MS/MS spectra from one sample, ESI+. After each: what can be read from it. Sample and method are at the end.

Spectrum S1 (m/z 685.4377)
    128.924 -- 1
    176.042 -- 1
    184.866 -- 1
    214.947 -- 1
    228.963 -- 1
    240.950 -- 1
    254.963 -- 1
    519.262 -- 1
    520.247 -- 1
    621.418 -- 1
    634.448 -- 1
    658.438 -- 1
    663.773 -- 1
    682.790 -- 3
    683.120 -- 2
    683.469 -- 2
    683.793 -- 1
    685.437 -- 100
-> Tentative composition C42H63NaO4P+. This ion alone may not settle the call. Elutes at 432 s.

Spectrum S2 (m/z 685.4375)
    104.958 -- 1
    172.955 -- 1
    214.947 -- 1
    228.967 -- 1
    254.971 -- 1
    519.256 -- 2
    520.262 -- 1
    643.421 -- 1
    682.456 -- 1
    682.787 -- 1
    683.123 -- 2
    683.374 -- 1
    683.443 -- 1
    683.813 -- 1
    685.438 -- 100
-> Tentative composition C42H63NaO4P+. This ion alone may not settle the call. Elutes at 433 s.

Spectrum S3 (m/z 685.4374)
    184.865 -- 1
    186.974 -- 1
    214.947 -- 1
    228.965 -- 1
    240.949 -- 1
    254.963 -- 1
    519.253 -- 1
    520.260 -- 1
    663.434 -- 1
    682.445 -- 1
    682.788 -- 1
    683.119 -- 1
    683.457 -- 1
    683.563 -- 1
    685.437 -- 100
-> Tentative composition C42H63NaO4P+. This ion alone may not settle the call. Elutes at 435 s.

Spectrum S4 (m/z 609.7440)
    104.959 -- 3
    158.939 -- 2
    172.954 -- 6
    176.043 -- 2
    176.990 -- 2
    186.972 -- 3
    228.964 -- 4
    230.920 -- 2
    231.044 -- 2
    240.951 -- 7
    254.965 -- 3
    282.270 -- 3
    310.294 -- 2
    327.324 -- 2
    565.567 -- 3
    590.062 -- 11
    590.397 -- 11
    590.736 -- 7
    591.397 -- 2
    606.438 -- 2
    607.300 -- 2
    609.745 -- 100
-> Likely inorganic or metal-containing ion. This scan alone may not settle the call. Elutes at 446 s.

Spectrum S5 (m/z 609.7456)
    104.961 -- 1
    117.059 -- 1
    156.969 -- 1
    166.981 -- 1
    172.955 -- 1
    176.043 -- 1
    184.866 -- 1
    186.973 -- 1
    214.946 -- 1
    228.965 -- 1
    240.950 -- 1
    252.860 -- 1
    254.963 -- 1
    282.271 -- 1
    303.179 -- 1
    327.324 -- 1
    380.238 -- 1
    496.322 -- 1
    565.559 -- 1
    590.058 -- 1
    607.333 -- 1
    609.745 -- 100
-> Likely inorganic or metal-containing ion. This scan alone may not settle the call. Elutes at 452 s.

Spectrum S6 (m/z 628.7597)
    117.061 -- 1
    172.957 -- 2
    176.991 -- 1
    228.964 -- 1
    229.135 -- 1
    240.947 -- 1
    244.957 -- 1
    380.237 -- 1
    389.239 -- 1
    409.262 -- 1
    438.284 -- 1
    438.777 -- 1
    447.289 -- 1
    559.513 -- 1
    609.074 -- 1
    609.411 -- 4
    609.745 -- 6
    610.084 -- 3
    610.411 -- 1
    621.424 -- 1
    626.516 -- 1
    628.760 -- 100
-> Likely inorganic or metal-containing ion. This scan alone may not settle the call. Elutes at 459 s.

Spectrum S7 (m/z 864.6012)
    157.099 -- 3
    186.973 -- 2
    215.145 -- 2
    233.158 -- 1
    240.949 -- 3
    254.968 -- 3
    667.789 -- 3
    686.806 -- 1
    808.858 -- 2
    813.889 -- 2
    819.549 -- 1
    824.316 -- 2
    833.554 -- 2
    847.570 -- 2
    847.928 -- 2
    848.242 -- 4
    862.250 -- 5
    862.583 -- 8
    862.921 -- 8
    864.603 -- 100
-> Mass differences fit NH3 to 847.570, CH5N to 833.554. Formula: undetermined. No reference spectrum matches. Elutes at 487 s.

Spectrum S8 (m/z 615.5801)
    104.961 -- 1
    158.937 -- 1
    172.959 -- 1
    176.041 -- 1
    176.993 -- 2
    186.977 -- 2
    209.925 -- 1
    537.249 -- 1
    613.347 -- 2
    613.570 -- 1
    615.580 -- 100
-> Likely inorganic or metal-containing ion. This scan alone may not settle the call. Elutes at 538 s.

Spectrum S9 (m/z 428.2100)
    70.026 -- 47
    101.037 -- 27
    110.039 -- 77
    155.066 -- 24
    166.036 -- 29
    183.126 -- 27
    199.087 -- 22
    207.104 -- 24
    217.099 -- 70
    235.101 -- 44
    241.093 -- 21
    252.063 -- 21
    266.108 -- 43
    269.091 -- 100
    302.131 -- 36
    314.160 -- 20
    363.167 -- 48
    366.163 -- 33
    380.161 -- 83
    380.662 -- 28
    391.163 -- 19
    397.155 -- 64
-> Likely calcium adduct ion: CaC17H39NO6Cl+. Elutes at 568 s.

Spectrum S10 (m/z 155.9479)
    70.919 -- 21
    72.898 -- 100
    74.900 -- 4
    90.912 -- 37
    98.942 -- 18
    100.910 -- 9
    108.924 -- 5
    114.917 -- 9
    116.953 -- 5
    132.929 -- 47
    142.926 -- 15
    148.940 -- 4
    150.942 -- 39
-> Likely inorganic or metal-containing ion. Elutes at 569 s.

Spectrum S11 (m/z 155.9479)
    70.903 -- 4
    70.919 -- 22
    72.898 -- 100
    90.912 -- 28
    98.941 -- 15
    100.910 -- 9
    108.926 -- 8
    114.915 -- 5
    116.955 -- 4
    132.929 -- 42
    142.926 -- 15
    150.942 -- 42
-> Likely inorganic or metal-containing ion. Elutes at 569 s.

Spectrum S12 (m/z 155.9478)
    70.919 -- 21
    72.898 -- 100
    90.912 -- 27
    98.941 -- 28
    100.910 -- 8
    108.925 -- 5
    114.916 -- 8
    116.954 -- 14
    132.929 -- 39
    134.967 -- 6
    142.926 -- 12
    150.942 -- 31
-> Likely inorganic or metal-containing ion. Elutes at 573 s.

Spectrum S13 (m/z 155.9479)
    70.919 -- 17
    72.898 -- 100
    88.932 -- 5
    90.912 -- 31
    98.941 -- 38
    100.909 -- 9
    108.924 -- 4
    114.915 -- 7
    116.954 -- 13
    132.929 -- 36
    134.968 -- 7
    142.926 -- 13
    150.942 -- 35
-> Likely inorganic or metal-containing ion. Elutes at 574 s.

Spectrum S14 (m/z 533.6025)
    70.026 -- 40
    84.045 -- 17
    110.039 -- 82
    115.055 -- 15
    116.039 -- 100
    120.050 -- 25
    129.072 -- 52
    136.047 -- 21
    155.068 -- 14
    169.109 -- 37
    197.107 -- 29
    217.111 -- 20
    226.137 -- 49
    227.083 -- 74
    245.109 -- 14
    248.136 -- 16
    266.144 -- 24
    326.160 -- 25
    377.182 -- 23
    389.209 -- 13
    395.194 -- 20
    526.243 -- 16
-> Fragments with one fitting formula: 115.055 C9H7+, 84.045 C4H6NO+. Commonly read as 84.045 (glutamate or glutamine fragment), though other structures fit. Formula: undetermined. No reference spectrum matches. Elutes at 578 s.

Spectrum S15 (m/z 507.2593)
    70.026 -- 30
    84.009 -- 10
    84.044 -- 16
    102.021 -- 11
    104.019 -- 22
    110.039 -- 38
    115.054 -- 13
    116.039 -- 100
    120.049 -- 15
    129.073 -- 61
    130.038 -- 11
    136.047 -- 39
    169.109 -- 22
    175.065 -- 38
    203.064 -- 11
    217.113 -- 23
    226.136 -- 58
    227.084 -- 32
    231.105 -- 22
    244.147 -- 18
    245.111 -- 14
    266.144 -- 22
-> Fragments with one fitting formula: 115.054 C9H7+, 84.044 C4H6NO+, 84.009 C3H2NO2+. Commonly read as 84.044 (glutamate or glutamine fragment), though other structures fit. Formula: undetermined. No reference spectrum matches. Elutes at 579 s.

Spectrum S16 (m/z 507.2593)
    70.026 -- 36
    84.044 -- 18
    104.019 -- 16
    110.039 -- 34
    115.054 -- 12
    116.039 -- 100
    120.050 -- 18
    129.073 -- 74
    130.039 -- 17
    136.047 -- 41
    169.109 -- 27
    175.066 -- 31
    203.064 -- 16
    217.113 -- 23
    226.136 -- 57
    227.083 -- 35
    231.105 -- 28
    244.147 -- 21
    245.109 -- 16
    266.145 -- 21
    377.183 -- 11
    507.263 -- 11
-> Fragments with one fitting formula: 115.054 C9H7+, 84.044 C4H6NO+. Commonly read as 84.044 (glutamate or glutamine fragment), though other structures fit. Formula: undetermined. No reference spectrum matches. Elutes at 581 s.

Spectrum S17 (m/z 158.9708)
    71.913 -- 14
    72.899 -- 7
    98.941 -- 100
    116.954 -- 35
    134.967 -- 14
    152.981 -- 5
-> Likely inorganic or metal-containing ion. Elutes at 581 s.

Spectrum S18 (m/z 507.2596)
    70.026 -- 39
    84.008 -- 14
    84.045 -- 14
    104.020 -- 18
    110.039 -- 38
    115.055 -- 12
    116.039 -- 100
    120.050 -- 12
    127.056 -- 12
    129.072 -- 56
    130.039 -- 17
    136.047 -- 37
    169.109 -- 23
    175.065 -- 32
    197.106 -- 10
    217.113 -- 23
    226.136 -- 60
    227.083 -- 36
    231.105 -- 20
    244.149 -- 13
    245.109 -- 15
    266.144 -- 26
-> Fragments with one fitting formula: 84.045 C4H6NO+, 84.008 C3H2NO2+. Formula: undetermined. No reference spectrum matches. Elutes at 583 s.

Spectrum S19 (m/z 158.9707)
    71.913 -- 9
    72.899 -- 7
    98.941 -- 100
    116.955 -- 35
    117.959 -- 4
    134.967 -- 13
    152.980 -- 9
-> Likely inorganic or metal-containing ion. Elutes at 583 s.

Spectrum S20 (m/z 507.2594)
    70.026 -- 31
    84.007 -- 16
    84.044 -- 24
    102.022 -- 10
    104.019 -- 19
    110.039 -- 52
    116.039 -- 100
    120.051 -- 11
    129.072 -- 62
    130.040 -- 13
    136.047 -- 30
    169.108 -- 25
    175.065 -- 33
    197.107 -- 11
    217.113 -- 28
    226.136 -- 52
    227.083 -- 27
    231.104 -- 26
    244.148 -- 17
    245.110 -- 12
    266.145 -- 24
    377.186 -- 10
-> Fragments with one fitting formula: 130.040 C7H4N3+, 84.044 C4H6NO+, 84.007 C3H2NO2+. Commonly read as 84.044 (glutamate or glutamine fragment), though other structures fit. Formula: undetermined. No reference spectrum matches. Elutes at 585 s.

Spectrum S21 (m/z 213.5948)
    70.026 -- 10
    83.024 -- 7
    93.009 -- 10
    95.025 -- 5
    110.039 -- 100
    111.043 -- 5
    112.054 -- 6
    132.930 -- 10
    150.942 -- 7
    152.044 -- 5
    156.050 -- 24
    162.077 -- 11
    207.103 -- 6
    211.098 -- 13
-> Formula: undetermined. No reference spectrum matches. Elutes at 586 s.

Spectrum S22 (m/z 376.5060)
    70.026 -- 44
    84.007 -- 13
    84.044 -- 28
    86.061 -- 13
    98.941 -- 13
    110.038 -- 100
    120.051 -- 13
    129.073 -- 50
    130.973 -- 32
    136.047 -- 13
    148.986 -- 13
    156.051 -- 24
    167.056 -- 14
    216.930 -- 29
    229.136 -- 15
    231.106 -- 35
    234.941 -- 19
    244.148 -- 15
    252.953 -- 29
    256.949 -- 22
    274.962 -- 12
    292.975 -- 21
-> Likely inorganic or metal-containing ion. This scan alone may not settle the call. Elutes at 586 s.

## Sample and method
Species: Paenibacillus
Acquired on: impact HD
Preparation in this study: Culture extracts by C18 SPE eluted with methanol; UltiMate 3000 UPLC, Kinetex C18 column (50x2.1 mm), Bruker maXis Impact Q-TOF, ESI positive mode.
Medium: BHI
Time: 48 h
Material: bacterial culture extract
Data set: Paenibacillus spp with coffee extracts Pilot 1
Tags: Paenibacillus, Coffee
